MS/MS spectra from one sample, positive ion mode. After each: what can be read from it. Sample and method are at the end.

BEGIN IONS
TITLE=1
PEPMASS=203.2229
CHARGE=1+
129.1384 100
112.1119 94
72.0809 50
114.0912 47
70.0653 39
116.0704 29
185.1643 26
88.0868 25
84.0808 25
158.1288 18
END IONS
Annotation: Likely Spermine, NCCCNCCCCNCCCN (C10H26N4, [M+H]+). Class: Organonitrogen compounds. Confidence 0.83. Retention 15 s.
Assigned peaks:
129.1384: C7H17N2+ loss of C3H10N2
88.0868: C3H10N3+ loss of C7H17N
84.0808: C5H10N+ loss of C5H17N3
72.0809: C4H10N+ loss of C6H17N3
70.0653: C4H8N+ loss of C6H19N3
Structure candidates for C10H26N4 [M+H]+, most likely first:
Spermine, NCCCNCCCCNCCCN 83%
something else 17%

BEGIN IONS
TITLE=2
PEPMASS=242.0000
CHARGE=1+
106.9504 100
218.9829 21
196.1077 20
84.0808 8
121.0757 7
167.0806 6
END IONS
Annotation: Likely inorganic or metal-containing ion. A better scan would help confirm this. Confidence 0.71. Retention 15 s.

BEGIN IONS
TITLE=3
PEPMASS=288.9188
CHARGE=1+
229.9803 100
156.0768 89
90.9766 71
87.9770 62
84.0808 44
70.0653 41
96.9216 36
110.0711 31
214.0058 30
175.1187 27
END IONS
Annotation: Likely inorganic or metal-containing ion. A better scan would help confirm this. Confidence 0.78. Retention 16 s.

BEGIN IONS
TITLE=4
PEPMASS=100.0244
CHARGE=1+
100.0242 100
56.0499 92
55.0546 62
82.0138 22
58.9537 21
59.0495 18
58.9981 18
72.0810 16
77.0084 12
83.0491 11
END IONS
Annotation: Likely magnesium adduct ion: MgC2H6NO2+. Confidence 0.58. Retention 16 s.

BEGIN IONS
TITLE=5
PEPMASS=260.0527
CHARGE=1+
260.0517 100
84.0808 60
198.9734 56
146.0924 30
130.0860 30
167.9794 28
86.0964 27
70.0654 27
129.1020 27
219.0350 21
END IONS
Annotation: Best ion formula, uncertain: C11H11NNaO5+. This ion alone may not settle the call. Retention 17 s.

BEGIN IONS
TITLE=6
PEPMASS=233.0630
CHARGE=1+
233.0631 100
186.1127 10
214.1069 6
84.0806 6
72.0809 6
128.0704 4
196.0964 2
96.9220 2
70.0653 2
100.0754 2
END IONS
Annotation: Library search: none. No confident formula. Low-mass fragments fit 128.0704 C6H10NO2+, 70.0653 C4H8N+. Often a marker: 70.0653 (proline immonium); isomers are possible. Retention 18 s.

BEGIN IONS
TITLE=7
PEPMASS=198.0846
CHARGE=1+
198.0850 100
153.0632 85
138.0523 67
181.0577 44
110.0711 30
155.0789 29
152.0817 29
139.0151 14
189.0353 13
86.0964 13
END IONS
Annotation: Likely Citrulline, NC(=O)NCCCC(N)C(=O)O (C6H13N3O3, [M+Na]+). Confidence 0.86. Retention 18 s.
Assigned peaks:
198.0850: C6H13N3NaO3+ precursor
181.0577: C6H10N2NaO3+ loss of NH3
155.0789: C5H12N2NaO2+ loss of HNCO
153.0632: C5H10N2NaO2+ loss of CH3NO
138.0523: C5H9NNaO2+ loss of CH4N2O
110.0711: C5H8N3+ loss of CH5NaO3
86.0964: C5H12N+ loss of CHN2NaO3
Structure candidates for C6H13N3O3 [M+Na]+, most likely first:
Citrulline, NC(=O)NCCCC(N)C(=O)O 86%
something else 14%

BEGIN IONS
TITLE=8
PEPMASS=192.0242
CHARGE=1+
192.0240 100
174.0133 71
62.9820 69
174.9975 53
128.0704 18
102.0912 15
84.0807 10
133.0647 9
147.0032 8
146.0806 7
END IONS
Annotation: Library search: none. No confident formula. Mass differences fit NH3 to 174.9975, H2O to 174.0133, CH3NO to 147.0032, C5H7NO3 to 62.9820. Retention 19 s.

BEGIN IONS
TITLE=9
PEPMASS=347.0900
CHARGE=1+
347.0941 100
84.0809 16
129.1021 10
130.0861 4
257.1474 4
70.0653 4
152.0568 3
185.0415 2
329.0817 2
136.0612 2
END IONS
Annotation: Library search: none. No confident formula. Low-mass fragments fit 130.0861 C6H12NO2+, 129.1021 C6H13N2O+, 84.0809 C5H10N+, 70.0653 C4H8N+. Often a marker: 84.0809 (lysine or pipecolate immonium), 70.0653 (proline immonium); isomers are possible. Retention 19 s.

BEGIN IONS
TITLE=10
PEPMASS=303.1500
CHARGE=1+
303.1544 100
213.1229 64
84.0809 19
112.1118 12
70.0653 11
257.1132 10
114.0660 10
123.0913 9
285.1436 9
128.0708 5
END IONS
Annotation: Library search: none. No confident formula. Low-mass fragments fit 128.0708 C6H10NO2+, 123.0913 C7H11N2+, 114.0660 C4H8N3O+, 112.1118 C7H14N+, 84.0809 C5H10N+, 70.0653 C4H8N+. Often a marker: 84.0809 (lysine or pipecolate immonium), 70.0653 (proline immonium); isomers are possible. Retention 20 s.

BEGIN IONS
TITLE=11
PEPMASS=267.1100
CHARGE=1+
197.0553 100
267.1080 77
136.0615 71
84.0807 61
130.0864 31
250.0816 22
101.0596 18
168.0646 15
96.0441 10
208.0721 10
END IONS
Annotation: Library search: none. No confident formula. Low-mass fragments fit 136.0615 C5H6N5+, 130.0864 C6H12NO2+, 101.0596 C5H9O2+, 96.0441 C5H6NO+, 84.0807 C5H10N+. Often a marker: 136.0615 (protonated adenine), 84.0807 (lysine or pipecolate immonium); isomers are possible. Retention 20 s.

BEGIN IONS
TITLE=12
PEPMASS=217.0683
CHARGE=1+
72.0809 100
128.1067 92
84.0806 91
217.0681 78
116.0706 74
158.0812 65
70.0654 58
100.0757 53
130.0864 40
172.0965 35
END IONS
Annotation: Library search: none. No confident formula. Low-mass fragments fit 70.0654 C4H8N+. Often a marker: 70.0654 (proline immonium); isomers are possible. Retention 20 s.

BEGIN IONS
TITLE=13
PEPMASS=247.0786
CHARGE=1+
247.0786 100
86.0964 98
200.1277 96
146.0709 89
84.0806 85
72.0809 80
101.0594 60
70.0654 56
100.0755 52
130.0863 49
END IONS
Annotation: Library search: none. No confident formula. Low-mass fragments fit 146.0709 C8H8N3+, 101.0594 C5H9O2+, 100.0755 C5H10NO+, 84.0806 C5H10N+, 72.0809 C4H10N+, 70.0654 C4H8N+. Often a marker: 84.0806 (lysine or pipecolate immonium), 70.0654 (proline immonium); isomers are possible. Retention 20 s.

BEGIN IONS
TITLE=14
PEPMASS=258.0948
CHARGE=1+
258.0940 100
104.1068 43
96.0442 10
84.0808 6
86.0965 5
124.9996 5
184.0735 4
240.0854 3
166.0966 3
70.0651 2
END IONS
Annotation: Best ion formula, uncertain: C9H17NNaO6+. This ion alone may not settle the call. Confidence 0.63. Retention 21 s.
Assigned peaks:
258.0940: C9H17NNaO6+ precursor
104.1068: C5H14NO+ loss of C4H3NaO5
96.0442: C5H6NO+ loss of C4H11NaO5
86.0965: C5H12N+ loss of C4H5NaO6
84.0808: C5H10N+ loss of C4H7NaO6
70.0651: C4H8N+ loss of C5H9NaO6

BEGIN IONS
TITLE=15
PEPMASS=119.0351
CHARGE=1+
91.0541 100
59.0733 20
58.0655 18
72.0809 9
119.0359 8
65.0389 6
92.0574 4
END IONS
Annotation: Ion formula C5H3N4+; adduct and structure open. This ion alone may not settle the call. Retention 21 s.

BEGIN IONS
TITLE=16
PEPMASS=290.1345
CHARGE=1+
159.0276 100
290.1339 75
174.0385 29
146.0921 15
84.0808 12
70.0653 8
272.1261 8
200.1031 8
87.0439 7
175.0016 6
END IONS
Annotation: Best ion formula, uncertain: C11H20N3O6+. A better scan would help confirm this. Confidence 0.88. Retention 21 s.
Assigned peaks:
290.1339: C11H20N3O6+ precursor
200.1031: C8H14N3O3+ loss of C3H6O3
174.0385: C6H8NO5+ loss of C5H12N2O
146.0921: C5H12N3O2+ loss of C6H8O4
87.0439: C4H7O2+
84.0808: C5H10N+
70.0653: C4H8N+

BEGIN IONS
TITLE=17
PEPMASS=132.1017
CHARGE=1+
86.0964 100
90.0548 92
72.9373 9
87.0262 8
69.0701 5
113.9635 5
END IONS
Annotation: [M+H]+ of C6H13NO2; a weak lead is Leucine, CC(C)CC(N)C(=O)O or something close to it. Class: Carboxylic acids and derivatives. Confidence 0.54. Retention 22 s.
Assigned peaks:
90.0548: C3H8NO2+ loss of C3H6
86.0964: C5H12N+ loss of CH2O2
69.0701: C5H9+ loss of CH5NO2
Structure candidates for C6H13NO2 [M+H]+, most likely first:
Leucine, CC(C)CC(N)C(=O)O 54%
Isoleucine, CCC(C)C(N)C(=O)O 6%
something else 40%

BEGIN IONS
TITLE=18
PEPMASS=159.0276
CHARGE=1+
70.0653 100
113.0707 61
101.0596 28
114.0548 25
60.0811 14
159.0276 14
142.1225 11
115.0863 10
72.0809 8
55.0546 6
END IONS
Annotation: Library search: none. No confident formula. Low-mass fragments fit 55.0546 C4H7+. Retention 22 s.

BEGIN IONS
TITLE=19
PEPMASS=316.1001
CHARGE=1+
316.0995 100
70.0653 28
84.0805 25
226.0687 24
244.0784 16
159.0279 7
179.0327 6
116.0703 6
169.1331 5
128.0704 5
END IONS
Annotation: Likely N-Acetylmuramic Acid, CC(=O)NC1C(O)OC(CO)C(O)C1OC(C)C(=O)O (C11H19NO8, [M+Na]+). Confidence 0.74. Retention 23 s.
Assigned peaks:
316.0995: C11H19NNaO8+ precursor
244.0784: C8H15NNaO6+ loss of C3H4O2
226.0687: C8H13NNaO5+ loss of C3H6O3
179.0327: C9H7O4+ loss of C2H12NNaO4
159.0279: C6H7O5+ loss of C5H12NNaO3
128.0704: C6H10NO2+ loss of C5H9NaO6
116.0703: C5H10NO2+
84.0805: C5H10N+
70.0653: C4H8N+
Structure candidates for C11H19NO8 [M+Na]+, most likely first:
N-Acetylmuramic Acid, CC(=O)NC1C(O)OC(CO)C(O)C1OC(C)C(=O)O 85%
something else 15%

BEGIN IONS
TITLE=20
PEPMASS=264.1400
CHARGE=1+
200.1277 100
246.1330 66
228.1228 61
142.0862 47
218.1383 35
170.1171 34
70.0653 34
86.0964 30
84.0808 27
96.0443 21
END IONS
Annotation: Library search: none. No confident formula. Low-mass fragments fit 96.0443 C5H6NO+, 86.0964 C5H12N+, 84.0808 C5H10N+, 70.0653 C4H8N+. Often a marker: 86.0964 (leucine or isoleucine immonium), 84.0808 (lysine or pipecolate immonium), 70.0653 (proline immonium); isomers are possible. Retention 24 s.

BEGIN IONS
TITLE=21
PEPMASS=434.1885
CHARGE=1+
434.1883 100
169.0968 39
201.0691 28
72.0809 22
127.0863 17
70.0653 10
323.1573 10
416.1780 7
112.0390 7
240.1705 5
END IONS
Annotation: Likely formula C17H31N5O4S2 ([M+H]+, ion C17H32N5O4S2+). Class: Carboxylic acids and derivatives. Confidence 0.87. Retention 24 s.
Assigned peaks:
434.1883: C17H32N5O4S2+ precursor
416.1780: C17H30N5O3S2+ loss of H2O
323.1573: C12H27N4O2S2+ loss of C5H5NO2
240.1705: C12H22N3O2+ loss of C5H10N2O2S2
169.0968: C8H13N2O2+
127.0863: C6H11N2O+
112.0390: C5H6NO2+
72.0809: C4H10N+
70.0653: C4H8N+

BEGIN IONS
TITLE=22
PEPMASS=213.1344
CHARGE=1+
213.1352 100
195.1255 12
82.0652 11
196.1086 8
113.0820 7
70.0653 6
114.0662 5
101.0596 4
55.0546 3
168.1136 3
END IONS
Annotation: Ion formula C9H17N4O2+; adduct and structure open. Confidence 0.98. Retention 24 s.
Assigned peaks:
213.1352: C9H17N4O2+ precursor
196.1086: C9H14N3O2+ loss of NH3
168.1136: C8H14N3O+ loss of CH3NO
114.0662: C4H8N3O+ loss of C5H9NO
113.0820: C4H9N4+ loss of C5H8O2
101.0596: C5H9O2+ loss of C4H8N4
82.0652: C5H8N+ loss of C4H9N3O2
70.0653: C4H8N+ loss of C5H9N3O2
55.0546: C4H7+ loss of C5H10N4O2

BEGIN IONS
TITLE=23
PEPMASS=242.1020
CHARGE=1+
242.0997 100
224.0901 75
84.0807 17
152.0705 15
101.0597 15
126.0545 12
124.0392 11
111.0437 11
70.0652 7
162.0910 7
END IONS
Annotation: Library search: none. No confident formula. Low-mass fragments fit 152.0705 C8H10NO2+, 124.0392 C6H6NO2+, 101.0597 C5H9O2+, 84.0807 C5H10N+, 70.0652 C4H8N+. Often a marker: 84.0807 (lysine or pipecolate immonium); isomers are possible. Retention 25 s.

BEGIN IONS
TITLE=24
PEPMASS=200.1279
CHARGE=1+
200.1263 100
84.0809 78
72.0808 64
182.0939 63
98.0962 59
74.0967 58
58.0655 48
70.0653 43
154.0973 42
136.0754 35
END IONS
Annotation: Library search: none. Candidate ion formulas, none certain: C10H18NO3+ (75% of fragment height). Assuming C10H18NO3+: peaks explained: 136.0754 C8H10NO+, 98.0962 C6H12N+, 84.0809 C5H10N+, 74.0967 C4H12N+, 72.0808 C4H10N+, 70.0653 C4H8N+, 58.0655 C3H8N+. Retention 25 s.

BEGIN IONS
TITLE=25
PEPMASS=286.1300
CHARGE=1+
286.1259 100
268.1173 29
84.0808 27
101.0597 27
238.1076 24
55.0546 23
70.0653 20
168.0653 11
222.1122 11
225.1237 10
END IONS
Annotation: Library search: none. No confident formula. Low-mass fragments fit 168.0653 C8H10NO3+, 101.0597 C5H9O2+, 84.0808 C5H10N+, 70.0653 C4H8N+, 55.0546 C4H7+. Often a marker: 84.0808 (lysine or pipecolate immonium), 70.0653 (proline immonium); isomers are possible. Retention 25 s.

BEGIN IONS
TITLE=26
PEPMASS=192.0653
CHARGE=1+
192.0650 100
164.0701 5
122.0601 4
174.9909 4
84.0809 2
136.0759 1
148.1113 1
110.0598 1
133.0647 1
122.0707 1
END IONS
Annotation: Best ion formula, uncertain: C10H10NO3+. Confidence 0.81. Retention 25 s.
Assigned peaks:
192.0650: C10H10NO3+ precursor
164.0701: C9H10NO2+ loss of CO
136.0759: C8H10NO+ loss of C2O2
133.0647: C9H9O+ loss of CHNO2
122.0601: C7H8NO+ loss of C3H2O2
110.0598: C6H8NO+ loss of C4H2O2
Structure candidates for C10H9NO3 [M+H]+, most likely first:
6-hydroxyspiro[4H-1,4-benzoxazine-2,1'-cyclopropane]-3-one, O=C1Nc2cc(O)ccc2OC12CC2 11%
5-methyl-3-oxo-4H-1,4-benzoxazine-6-carbaldehyde, Cc1c(C=O)ccc2c1NC(=O)CO2 5%
something else 84%

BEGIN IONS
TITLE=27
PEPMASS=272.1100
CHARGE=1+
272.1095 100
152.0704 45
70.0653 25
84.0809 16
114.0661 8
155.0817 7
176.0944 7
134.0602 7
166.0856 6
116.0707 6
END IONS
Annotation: Best ion formula, uncertain: C10H19NNaO6+. This ion alone may not settle the call. Confidence 0.88. Retention 26 s.
Assigned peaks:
272.1095: C10H19NNaO6+ precursor
166.0856: C9H12NO2+ loss of CH7NaO4
152.0704: C8H10NO2+ loss of C2H9NaO4
134.0602: C8H8NO+ loss of C2H11NaO5
116.0707: C5H10NO2+ loss of C5H9NaO4
84.0809: C5H10N+ loss of C5H9NaO6
70.0653: C4H8N+

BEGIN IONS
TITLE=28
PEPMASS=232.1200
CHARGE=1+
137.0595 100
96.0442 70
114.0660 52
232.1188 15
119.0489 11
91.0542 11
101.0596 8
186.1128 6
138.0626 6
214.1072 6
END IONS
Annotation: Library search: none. No confident formula. Low-mass fragments fit 114.0660 C4H8N3O+, 96.0442 C5H6NO+. Retention 27 s.

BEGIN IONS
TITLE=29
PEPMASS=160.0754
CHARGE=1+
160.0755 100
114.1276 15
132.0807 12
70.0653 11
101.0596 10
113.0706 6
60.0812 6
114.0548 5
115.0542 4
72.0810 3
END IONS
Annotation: Likely formula C10H9NO ([M+H]+, ion C10H10NO+). Retention 27 s.

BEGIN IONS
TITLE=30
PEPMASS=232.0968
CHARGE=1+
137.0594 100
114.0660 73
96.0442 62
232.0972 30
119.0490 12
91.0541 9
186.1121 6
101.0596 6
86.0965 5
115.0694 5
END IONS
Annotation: Best ion formula, uncertain: C13H14NO3+. Confidence 0.58. Retention 27 s.
Assigned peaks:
232.0972: C13H14NO3+ precursor
137.0594: C8H9O2+ loss of C5H5NO
119.0490: C8H7O+ loss of C5H7NO2
101.0596: C5H9O2+ loss of C8H5NO
96.0442: C5H6NO+ loss of C8H8O2
91.0541: C7H7+ loss of C6H7NO3
Structure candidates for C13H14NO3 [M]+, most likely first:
Oc1ccc[n+](CCc2ccc(O)c(O)c2)c1 (in silico) 18%
something else 82%

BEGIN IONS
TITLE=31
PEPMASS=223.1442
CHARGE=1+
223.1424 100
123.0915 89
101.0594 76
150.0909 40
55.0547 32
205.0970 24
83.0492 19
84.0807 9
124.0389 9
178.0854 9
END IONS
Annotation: Best ion formula, uncertain: C12H19N2O2+. A better scan would help confirm this. Confidence 0.90. Retention 28 s.
Assigned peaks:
223.1424: C12H19N2O2+ precursor
178.0854: C10H12NO2+ loss of C2H7N
150.0909: C9H12NO+ loss of C3H7NO
124.0389: C6H6NO2+ loss of C6H13N
123.0915: C7H11N2+ loss of C5H8O2
101.0594: C5H9O2+ loss of C7H10N2
84.0807: C5H10N+ loss of C7H9NO2
83.0492: C5H7O+ loss of C7H12N2O
55.0547: C4H7+ loss of C8H12N2O2

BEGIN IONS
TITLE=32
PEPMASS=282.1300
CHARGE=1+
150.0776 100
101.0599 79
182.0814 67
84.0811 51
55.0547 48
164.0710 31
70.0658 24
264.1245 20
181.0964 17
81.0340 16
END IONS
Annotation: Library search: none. No confident formula. Low-mass fragments fit 101.0599 C5H9O2+, 84.0811 C5H10N+, 81.0340 C5H5O+, 70.0658 C4H8N+, 55.0547 C4H7+. Often a marker: 84.0811 (lysine or pipecolate immonium), 70.0658 (proline immonium); isomers are possible. Retention 28 s.

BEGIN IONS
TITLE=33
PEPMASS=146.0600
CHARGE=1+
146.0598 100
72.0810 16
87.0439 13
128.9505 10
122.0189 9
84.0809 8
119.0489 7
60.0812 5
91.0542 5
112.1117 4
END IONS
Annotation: Best ion formula, uncertain: C9H8NO+. A better scan would help confirm this. Retention 29 s.

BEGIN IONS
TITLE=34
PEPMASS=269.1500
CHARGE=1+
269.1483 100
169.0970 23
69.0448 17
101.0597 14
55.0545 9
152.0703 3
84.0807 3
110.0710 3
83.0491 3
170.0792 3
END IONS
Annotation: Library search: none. Candidate ion formulas, none certain: C13H21N2O4+ (70% of fragment height). If right, neutral C13H20N2O4, [M+H]+. Assuming C13H21N2O4+: assigned ions: 169.0970 C8H13N2O2+, 152.0703 C8H10NO2+, 101.0597 C5H9O2+, 84.0807 C5H10N+, 83.0491 C5H7O+, 69.0448 C3H5N2+, 55.0545 C4H7+. Retention 30 s.

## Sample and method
Organism or sample type: Rattus
Mass spectrometer: Q Exactive
Preparation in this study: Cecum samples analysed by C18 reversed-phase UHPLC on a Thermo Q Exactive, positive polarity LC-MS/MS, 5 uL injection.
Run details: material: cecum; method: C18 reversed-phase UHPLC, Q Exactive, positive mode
Title: SEED - Rat Cecum
